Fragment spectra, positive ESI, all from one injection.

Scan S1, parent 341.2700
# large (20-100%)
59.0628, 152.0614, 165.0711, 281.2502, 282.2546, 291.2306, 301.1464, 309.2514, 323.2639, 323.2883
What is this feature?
Best ion formula, uncertain: C20H37O4+. This spectrum alone may not be enough to confirm it. Observed at 1.4 min.

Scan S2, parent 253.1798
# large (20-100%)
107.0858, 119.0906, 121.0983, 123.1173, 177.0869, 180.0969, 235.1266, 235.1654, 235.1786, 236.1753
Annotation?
Low-mass fragments fit 123.1173 C9H15+, 107.0858 C8H11+. Observed at 0.5 min.

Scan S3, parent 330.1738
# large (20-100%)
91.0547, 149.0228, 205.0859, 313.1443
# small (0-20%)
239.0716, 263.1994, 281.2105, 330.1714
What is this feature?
Low-mass fragments fit 91.0547 C7H7+. Candidate ion formulas, none certain: C16H28NO4S+ (score 0.17, explains 70%). Observed at 1.0 min.

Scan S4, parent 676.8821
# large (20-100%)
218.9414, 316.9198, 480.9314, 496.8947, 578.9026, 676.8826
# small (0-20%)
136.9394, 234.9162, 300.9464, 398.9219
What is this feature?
Likely inorganic or metal-containing ion. Observed at 0.4 min.

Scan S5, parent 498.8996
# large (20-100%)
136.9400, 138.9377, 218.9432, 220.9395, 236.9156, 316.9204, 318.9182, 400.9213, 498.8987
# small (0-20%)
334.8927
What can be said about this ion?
Likely inorganic or metal-containing ion. Observed at 0.4 min.

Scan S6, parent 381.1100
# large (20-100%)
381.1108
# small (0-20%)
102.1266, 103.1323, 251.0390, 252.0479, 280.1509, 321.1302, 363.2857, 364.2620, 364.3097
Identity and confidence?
Low-mass fragments fit 102.1266 C6H16N+. Observed at 1.0 min.

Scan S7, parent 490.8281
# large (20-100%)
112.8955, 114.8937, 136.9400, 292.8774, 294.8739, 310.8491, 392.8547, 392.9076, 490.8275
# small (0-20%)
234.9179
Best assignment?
Likely inorganic or metal-containing ion. Observed at 0.4 min.

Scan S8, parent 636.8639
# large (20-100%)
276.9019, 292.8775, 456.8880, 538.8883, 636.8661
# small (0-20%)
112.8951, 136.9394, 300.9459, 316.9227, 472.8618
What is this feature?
Likely inorganic or metal-containing ion. Observed at 0.4 min.

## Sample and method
Organism: Mus musculus
Genotype: RAGE knockout
Method: QTOF positive mode
Material: macrophages
Treatment: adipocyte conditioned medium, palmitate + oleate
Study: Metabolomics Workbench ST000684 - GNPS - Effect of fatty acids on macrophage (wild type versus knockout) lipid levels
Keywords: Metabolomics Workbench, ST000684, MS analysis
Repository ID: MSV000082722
